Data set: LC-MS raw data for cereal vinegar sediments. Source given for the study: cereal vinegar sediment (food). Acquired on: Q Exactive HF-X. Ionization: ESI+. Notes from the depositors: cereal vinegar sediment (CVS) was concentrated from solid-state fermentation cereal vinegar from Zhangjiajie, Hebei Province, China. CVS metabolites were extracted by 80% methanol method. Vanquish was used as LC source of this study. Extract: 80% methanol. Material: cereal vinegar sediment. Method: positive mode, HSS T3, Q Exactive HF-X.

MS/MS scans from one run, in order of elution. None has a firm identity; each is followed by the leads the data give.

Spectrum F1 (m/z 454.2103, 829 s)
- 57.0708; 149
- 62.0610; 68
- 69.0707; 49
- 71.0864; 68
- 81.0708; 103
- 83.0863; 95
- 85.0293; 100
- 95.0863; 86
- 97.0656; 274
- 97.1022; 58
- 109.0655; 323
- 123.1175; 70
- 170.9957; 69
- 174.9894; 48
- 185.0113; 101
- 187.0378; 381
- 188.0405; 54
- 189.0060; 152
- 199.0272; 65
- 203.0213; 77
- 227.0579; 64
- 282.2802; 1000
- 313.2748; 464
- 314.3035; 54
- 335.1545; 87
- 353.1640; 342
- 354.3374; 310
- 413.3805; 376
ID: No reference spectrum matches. No formula scored well. Small ions: 123.1175 C9H15+, 109.0655 C7H9O+, 97.1022 C7H13+, 97.0656 C6H9O+, 95.0863 C7H11+, 85.0293 C4H5O2+, 83.0863 C6H11+, 81.0708 C6H9+, 71.0864 C5H11+.

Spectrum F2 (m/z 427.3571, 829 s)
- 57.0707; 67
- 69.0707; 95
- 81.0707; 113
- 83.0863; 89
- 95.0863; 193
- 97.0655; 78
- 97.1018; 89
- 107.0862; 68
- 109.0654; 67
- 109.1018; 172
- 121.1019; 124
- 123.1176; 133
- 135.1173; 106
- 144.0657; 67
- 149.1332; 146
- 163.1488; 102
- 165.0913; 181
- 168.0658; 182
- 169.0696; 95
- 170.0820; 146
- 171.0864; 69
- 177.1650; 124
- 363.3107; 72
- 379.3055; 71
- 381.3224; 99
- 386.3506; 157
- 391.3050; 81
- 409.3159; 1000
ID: Tentative composition C29H47O2+.

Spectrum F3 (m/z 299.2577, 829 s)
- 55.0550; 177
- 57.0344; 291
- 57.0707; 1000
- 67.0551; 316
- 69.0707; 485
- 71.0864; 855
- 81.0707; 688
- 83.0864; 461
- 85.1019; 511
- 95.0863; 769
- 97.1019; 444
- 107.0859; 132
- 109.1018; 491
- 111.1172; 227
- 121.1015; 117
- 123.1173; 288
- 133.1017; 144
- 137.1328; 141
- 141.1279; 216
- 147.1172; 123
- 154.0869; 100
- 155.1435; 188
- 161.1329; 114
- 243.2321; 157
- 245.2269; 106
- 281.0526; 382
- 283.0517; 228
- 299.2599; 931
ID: Likely formula C18H34O3 ([M+H]+, ion C18H35O3+).
Ranked candidates for C18H34O3 [M+H]+: 9-Oxooctadecanoic acid, CCCCCCCCCC(=O)CCCCCCCC(=O)O (0.46); 10-Oxooctadecanoic acid, CCCCCCCCC(=O)CCCCCCCCC(=O)O (0.05); FA 18:1+1O, CCCCCCCCC1OC1CCCCCCCC(=O)O (0.04); something else (0.45)
Fragment ions: 55.0550: C4H7+; 57.0344: C3H5O+; 57.0707: C4H9+; 67.0551: C5H7+; 69.0707: C5H9+; 71.0864: C5H11+; 81.0707: C6H9+; 83.0864: C6H11+; 85.1019: C6H13+; 95.0863: C7H11+; 97.1019: C7H13+; 107.0859: C8H11+ (C10H24O3 lost); 109.1018: C8H13+ (C10H22O3 lost); 111.1172: C8H15+ (C10H20O3 lost); 121.1015: C9H13+ (C9H22O3 lost); 123.1173: C9H15+ (C9H20O3 lost); 133.1017: C10H13+ (C8H22O3 lost); 137.1328: C10H17+ (C8H18O3 lost); 141.1279: C9H17O+ (C9H18O2 lost); 147.1172: C11H15+ (C7H20O3 lost); 155.1435: C10H19O+ (C8H16O2 lost); 161.1329: C12H17+ (C6H18O3 lost); 243.2321: C15H31O2+ (C3H4O lost); 245.2269: C18H29+ (3 H2O lost); 299.2599: C18H35O3+ precursor

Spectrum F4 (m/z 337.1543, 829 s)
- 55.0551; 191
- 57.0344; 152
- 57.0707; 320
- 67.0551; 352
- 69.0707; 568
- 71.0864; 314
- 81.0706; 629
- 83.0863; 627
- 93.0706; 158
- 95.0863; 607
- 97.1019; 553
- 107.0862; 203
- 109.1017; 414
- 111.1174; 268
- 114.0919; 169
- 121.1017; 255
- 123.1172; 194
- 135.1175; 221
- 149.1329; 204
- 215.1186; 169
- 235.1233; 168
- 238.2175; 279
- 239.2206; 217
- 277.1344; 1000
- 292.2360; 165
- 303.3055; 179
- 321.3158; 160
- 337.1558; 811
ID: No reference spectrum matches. Tentative formulas, best first: C20H21N2O3+, score 0.69. Top candidate: [M+H]+ of C20H20N2O3. If C20H21N2O3+: fragment formulas: 277.1344 C18H17N2O+, 235.1233 C16H15N2+, 215.1186 C13H15N2O+, 135.1175 C10H15+, 123.1172 C9H15+, 121.1017 C9H13+, 114.0919 C6H12NO+, 111.1174 C8H15+, 109.1017 C8H13+, 107.0862 C8H11+, 97.1019 C7H13+, 95.0863 C7H11+, 93.0706 C7H9+, 83.0863 C6H11+, 81.0706 C6H9+, 71.0864 C5H11+, 69.0707 C5H9+, 67.0551 C5H7+, 57.0707 C4H9+, 57.0344 C3H5O+, 55.0551 C4H7+. Mass differences fit C2H4O2 to 277.1344.

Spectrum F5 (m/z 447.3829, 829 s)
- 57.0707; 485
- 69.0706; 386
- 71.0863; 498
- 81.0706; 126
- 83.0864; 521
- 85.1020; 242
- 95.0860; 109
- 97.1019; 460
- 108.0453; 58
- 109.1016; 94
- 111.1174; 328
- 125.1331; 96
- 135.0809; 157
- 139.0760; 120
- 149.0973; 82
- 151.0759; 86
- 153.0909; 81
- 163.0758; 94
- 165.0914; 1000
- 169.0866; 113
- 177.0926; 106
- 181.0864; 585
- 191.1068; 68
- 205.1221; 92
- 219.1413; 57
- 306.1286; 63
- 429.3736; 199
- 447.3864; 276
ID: Tentative composition C29H51O3+. A better scan would help confirm this.
Ranked candidates for C29H50O3 [M+H]+: Tocopherylquinone, CC1=C(C)C(=O)C(CCC(C)(O)CCCC(C)CCCC(C)CCCC(C)C)=C(C)C1=O (0.29); Cc1c(O)c(C)c2c(c1CO)OC(C)(CCCC(C)CCCC(C)CCCC(C)C)CC2 (0.13); CC1=C(C)C2(O)OC(C)(CCCC(C)CCCC(C)CCCC(C)C)CCC2=C(C)C1=O (0.08); CC1=C(C)C2=C(CCC(C)(CCCC(C)CCCC(C)CCCC(C)C)O2)C(C)(O)C1=O (0.06); Cc1c(C)c2c(c(C)c1OO)CCC(C)(CCCC(C)CCCC(C)CCCC(C)C)O2 (0.05); something else (0.39)
Fragment ions: 57.0707: C4H9+; 69.0706: C5H9+; 71.0863: C5H11+; 81.0706: C6H9+; 83.0864: C6H11+; 85.1020: C6H13+; 95.0860: C7H11+; 97.1019: C7H13+; 109.1016: C8H13+; 111.1174: C8H15+; 125.1331: C9H17+; 135.0809: C9H11O+; 139.0760: C8H11O2+; 149.0973: C10H13O+; 151.0759: C9H11O2+; 153.0909: C9H13O2+; 163.0758: C10H11O2+; 165.0914: C10H13O2+; 169.0866: C9H13O3+; 177.0926: C11H13O2+; 181.0864: C10H13O3+; 191.1068: C12H15O2+; 429.3736: C29H49O2+ (H2O lost); 447.3864: C29H51O3+ precursor

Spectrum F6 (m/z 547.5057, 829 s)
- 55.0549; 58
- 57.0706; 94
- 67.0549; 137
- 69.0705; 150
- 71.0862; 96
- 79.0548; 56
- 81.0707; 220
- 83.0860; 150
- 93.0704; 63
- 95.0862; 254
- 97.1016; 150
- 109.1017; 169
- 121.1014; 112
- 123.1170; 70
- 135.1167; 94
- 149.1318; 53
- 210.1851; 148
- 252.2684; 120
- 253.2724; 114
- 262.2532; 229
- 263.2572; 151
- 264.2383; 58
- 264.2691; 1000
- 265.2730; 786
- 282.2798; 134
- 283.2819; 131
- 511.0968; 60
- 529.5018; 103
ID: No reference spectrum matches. No formula scored well. Small ions: 123.1170 C9H15+, 121.1014 C9H13+, 109.1017 C8H13+, 97.1016 C7H13+, 95.0862 C7H11+, 93.0704 C7H9+, 83.0860 C6H11+, 81.0707 C6H9+, 79.0548 C6H7+, 71.0862 C5H11+, 69.0705 C5H9+, 67.0549 C5H7+, 57.0706 C4H9+, 55.0549 C4H7+.

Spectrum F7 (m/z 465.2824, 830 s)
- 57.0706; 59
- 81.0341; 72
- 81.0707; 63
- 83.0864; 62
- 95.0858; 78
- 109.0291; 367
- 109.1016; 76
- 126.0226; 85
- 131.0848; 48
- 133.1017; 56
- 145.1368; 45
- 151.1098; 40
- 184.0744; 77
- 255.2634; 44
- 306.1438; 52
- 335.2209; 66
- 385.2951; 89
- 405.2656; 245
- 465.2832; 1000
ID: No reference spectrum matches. Tentative formulas, best first: C24H42NaO7+, score 0.51. Top candidate: [M+Na]+ of C24H42O7. If C24H42NaO7+: peaks explained: 405.2656 C24H37O5+, 335.2209 C18H32NaO4+, 151.1098 C8H16NaO+, 133.1017 C10H13+, 109.1016 C8H13+, 109.0291 C6H5O2+, 95.0858 C7H11+, 83.0864 C6H11+, 81.0707 C6H9+, 81.0341 C5H5O+, 57.0706 C4H9+.

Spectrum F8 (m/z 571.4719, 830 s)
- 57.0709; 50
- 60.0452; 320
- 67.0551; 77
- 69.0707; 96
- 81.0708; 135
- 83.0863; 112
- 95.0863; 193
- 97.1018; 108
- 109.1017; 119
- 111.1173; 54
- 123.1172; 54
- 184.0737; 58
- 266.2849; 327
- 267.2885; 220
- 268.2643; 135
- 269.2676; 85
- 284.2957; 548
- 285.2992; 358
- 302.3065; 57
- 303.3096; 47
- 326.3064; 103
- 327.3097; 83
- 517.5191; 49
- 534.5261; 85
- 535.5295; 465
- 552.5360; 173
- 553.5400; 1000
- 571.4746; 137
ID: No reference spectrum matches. No formula scored well. Small ions: 123.1172 C9H15+, 111.1173 C8H15+, 109.1017 C8H13+, 97.1018 C7H13+, 95.0863 C7H11+, 83.0863 C6H11+, 81.0708 C6H9+, 69.0707 C5H9+, 67.0551 C5H7+, 60.0452 C2H6NO+.

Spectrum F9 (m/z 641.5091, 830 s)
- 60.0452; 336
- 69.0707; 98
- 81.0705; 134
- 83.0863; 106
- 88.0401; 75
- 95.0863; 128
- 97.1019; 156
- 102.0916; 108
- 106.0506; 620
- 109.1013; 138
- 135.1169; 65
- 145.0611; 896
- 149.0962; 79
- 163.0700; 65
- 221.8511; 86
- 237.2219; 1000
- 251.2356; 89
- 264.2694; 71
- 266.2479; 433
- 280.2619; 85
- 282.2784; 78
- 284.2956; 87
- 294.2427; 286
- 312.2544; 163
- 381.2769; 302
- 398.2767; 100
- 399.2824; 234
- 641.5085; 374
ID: Likely formula C36H68N2O7 ([M+H]+, ion C36H69N2O7+). Likely class: Carboxylic acids and derivatives.
Ranked candidates for C36H68N2O7 [M+H]+: CC(C)CCCCCCCCCCCC(=O)OC(CCCCCCCCCCC(C)C)CC(=O)NCC(=O)NC(CO)C(=O)O (0.10); Topostin D (D640), CCCCCCCCCCCCCC(CC(=O)NCC(=O)NC(CO)C(=O)O)OC(=O)CCCCCCCCCCCC(C)C (0.08); something else (0.82)
Fragment ions: 60.0452: C2H6NO+; 69.0707: C5H9+; 81.0705: C6H9+; 83.0863: C6H11+; 88.0401: C3H6NO2+; 95.0863: C7H11+; 97.1019: C7H13+; 102.0916: C5H12NO+; 106.0506: C3H8NO3+; 109.1013: C8H13+; 135.1169: C10H15+; 145.0611: C5H9N2O3+; 149.0962: C10H13O+; 237.2219: C16H29O+; 264.2694: C18H34N+; 284.2956: C18H38NO+; 312.2544: C18H34NO3+; 381.2769: C21H37N2O4+; 641.5085: C36H69N2O7+ precursor

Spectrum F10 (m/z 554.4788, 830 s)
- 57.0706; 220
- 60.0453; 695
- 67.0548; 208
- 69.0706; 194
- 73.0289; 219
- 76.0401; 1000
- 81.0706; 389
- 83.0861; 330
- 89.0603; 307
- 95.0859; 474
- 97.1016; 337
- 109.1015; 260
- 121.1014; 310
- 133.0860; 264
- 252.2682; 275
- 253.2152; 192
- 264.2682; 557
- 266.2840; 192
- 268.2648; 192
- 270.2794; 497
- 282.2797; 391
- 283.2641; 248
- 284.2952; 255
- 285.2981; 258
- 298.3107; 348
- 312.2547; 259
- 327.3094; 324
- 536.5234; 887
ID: Likely formula C33H63NO5 ([M+H]+, ion C33H64NO5+). This ion alone may not settle the call.
Fragment ions: 57.0706: C4H9+; 60.0453: C2H6NO+; 67.0548: C5H7+; 69.0706: C5H9+; 73.0289: C3H5O2+; 76.0401: C2H6NO2+; 81.0706: C6H9+; 83.0861: C6H11+; 95.0859: C7H11+; 97.1016: C7H13+; 109.1015: C8H13+; 121.1014: C9H13+; 268.2648: C17H34NO+; 270.2794: C17H36NO+; 282.2797: C18H36NO+; 283.2641: C18H35O2+; 284.2952: C18H38NO+; 298.3107: C19H40NO+; 312.2547: C18H34NO3+

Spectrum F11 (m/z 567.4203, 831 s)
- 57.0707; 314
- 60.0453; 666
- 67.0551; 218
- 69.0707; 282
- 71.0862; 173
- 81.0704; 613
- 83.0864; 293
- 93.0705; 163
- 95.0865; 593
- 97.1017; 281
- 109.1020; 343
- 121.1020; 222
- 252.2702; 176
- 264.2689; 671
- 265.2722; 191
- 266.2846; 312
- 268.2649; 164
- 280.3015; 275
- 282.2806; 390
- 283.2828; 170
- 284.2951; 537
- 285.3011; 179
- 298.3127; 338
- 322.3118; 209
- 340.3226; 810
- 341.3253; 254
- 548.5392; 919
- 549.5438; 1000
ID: Tentative composition C40H55O2+. This spectrum alone may not be enough to confirm it. Some main peaks are unassigned, so the spectrum may be mixed.

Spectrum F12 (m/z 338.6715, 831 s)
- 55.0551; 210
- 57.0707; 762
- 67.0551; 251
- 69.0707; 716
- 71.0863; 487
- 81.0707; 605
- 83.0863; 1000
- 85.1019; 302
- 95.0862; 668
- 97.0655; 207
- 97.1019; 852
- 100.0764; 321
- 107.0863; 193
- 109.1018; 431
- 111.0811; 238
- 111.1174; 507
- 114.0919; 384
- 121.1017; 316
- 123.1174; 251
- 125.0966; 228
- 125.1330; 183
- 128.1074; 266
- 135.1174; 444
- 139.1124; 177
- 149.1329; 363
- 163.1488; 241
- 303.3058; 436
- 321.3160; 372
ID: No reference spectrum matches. No formula scored well. Small ions: 135.1174 C10H15+, 128.1074 C7H14NO+, 125.1330 C9H17+, 125.0966 C8H13O+, 123.1174 C9H15+, 121.1017 C9H13+, 114.0919 C6H12NO+, 111.1174 C8H15+, 111.0811 C7H11O+, 109.1018 C8H13+, 107.0863 C8H11+, 100.0764 C5H10NO+, 97.1019 C7H13+, 97.0655 C6H9O+, 95.0862 C7H11+, 85.1019 C6H13+, 83.0863 C6H11+, 81.0707 C6H9+, 71.0863 C5H11+, 69.0707 C5H9+, 67.0551 C5H7+, 57.0707 C4H9+, 55.0551 C4H7+.

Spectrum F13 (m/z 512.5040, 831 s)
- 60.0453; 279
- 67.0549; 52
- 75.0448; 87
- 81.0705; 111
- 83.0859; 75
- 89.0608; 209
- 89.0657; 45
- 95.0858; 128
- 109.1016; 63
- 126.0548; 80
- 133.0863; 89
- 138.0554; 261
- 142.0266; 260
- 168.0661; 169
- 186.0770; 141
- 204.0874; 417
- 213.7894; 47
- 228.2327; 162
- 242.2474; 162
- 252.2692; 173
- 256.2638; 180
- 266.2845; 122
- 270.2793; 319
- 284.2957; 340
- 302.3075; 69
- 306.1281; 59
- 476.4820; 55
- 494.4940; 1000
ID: Likely formula C32H65NO3 ([M+H]+, ion C32H66NO3+).
Fragment ions: 60.0453: C2H6NO+; 67.0549: C5H7+; 75.0448: C3H7O2+; 81.0705: C6H9+; 83.0859: C6H11+; 95.0858: C7H11+; 109.1016: C8H13+; 228.2327: C14H30NO+; 252.2692: C17H34N+; 256.2638: C16H34NO+; 266.2845: C18H36N+; 270.2793: C17H36NO+; 284.2957: C18H38NO+; 302.3075: C18H40NO2+; 494.4940: C32H64NO2+ (H2O lost)

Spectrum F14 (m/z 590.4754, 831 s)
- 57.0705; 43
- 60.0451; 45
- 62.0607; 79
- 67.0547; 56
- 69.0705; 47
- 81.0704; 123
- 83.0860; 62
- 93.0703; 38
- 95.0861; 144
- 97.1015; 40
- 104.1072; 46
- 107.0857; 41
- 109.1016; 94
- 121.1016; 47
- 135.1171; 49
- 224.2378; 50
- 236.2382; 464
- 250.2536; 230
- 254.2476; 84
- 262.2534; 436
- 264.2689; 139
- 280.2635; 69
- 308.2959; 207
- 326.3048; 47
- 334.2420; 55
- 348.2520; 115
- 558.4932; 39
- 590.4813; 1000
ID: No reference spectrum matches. No formula scored well. Small ions: 135.1171 C10H15+, 121.1016 C9H13+, 109.1016 C8H13+, 107.0857 C8H11+, 104.1072 C5H14NO+, 97.1015 C7H13+, 95.0861 C7H11+, 93.0703 C7H9+, 83.0860 C6H11+, 81.0704 C6H9+, 69.0705 C5H9+, 67.0547 C5H7+, 62.0607 C2H8NO+, 60.0451 C2H6NO+, 57.0705 C4H9+.

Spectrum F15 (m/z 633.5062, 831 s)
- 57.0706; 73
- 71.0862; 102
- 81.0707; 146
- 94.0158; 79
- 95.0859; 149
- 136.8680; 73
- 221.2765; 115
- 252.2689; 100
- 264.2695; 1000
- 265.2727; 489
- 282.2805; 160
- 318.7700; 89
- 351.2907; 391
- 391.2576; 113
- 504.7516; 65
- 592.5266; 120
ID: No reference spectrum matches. No formula scored well. Small ions: 95.0859 C7H11+, 81.0707 C6H9+, 71.0862 C5H11+, 57.0706 C4H9+.

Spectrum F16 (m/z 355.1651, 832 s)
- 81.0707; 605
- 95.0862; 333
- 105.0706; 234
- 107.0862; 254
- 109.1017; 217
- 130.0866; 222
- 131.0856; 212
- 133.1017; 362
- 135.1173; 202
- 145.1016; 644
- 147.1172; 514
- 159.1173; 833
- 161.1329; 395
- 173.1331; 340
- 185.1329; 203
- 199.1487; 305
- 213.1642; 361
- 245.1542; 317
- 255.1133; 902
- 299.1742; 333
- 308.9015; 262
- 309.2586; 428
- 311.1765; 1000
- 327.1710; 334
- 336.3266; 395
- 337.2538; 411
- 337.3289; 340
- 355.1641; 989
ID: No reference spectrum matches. Tentative formulas, best first: C20H23N2O4+, score 0.46. Mass differences fit CO to 327.1710, CO2 to 311.1765. Small ions: 173.1331 C13H17+, 161.1329 C12H17+, 159.1173 C12H15+, 147.1172 C11H15+, 145.1016 C11H13+, 135.1173 C10H15+, 133.1017 C10H13+, 131.0856 C10H11+, 130.0866 C6H12NO2+, 109.1017 C8H13+, 107.0862 C8H11+, 105.0706 C8H9+, 95.0862 C7H11+, 81.0707 C6H9+.

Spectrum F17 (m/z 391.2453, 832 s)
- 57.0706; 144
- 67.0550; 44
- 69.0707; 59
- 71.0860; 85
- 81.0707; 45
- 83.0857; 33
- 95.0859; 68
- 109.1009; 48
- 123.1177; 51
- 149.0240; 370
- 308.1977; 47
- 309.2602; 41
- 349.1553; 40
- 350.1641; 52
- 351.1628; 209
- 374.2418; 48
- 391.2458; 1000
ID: Tentative composition C21H36NaO5+.
Fragment ions: 57.0706: C4H9+; 67.0550: C5H7+; 69.0707: C5H9+; 71.0860: C5H11+; 81.0707: C6H9+; 83.0857: C6H11+; 95.0859: C7H11+; 109.1009: C8H13+; 123.1177: C9H15+; 149.0240: C8H5O3+; 391.2458: C21H36NaO5+ precursor

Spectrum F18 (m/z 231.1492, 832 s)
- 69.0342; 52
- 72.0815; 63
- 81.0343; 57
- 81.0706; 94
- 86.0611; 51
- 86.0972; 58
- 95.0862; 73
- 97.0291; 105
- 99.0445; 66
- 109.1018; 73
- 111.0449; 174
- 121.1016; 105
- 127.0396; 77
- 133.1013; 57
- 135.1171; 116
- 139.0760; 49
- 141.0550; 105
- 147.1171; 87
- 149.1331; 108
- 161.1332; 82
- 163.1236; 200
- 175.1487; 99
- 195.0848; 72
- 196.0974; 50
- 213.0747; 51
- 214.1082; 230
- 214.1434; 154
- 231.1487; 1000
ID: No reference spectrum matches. No formula scored well. Small ions: 163.1236 C10H15N2+, 161.1332 C12H17+, 149.1331 C11H17+, 147.1171 C11H15+, 135.1171 C10H15+, 133.1013 C10H13+, 121.1016 C9H13+, 109.1018 C8H13+, 95.0862 C7H11+, 86.0972 C5H12N+, 86.0611 C4H8NO+, 81.0706 C6H9+, 81.0343 C5H5O+, 72.0815 C4H10N+, 69.0342 C4H5O+.

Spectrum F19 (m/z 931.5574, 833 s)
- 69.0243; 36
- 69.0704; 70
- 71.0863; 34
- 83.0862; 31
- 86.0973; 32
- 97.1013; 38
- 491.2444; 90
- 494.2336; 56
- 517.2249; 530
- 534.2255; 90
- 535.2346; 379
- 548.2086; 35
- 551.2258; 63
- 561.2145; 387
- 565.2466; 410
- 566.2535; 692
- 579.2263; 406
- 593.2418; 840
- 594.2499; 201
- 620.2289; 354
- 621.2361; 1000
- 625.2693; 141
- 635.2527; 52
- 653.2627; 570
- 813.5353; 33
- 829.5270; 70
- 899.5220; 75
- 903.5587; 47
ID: Tentative composition C56H75N4O8+.
Ranked candidates for C56H74N4O8 [M+H]+: C=CC1=C(C)C2=NC1=CC1=NC(=C(CC)C1=CO)C=C1N=C3C(=C1C)C(=O)OC(OC)(C(=O)OC)C3=C1NC(=C2)C(C)C1CCC(=O)OCC=C(C)CCCC(C)CCCC(C)CCCC(C)C (0.16); C=CC1=C(C)C2=NC1=CC1=NC(=C(CC)C1=CO)C=C1N=C(C(C(=O)OC)=C1C)C(C(=O)C(=O)OC)=C1NC(=C2)C(C)C1CCC(=O)OCC=C(C)CCCC(C)CCCC(C)CCCC(C)C (0.13); something else (0.71)
Fragment ions: 69.0704: C5H9+; 534.2255: C29H32N3O7+; 561.2145: C33H29N4O5+; 565.2466: C33H33N4O5+; 566.2535: C30H36N3O8+; 579.2263: C33H31N4O6+; 593.2418: C34H33N4O6+; 621.2361: C35H33N4O7+; 625.2693: C35H37N4O7+; 635.2527: C36H35N4O7+; 653.2627: C36H37N4O8+
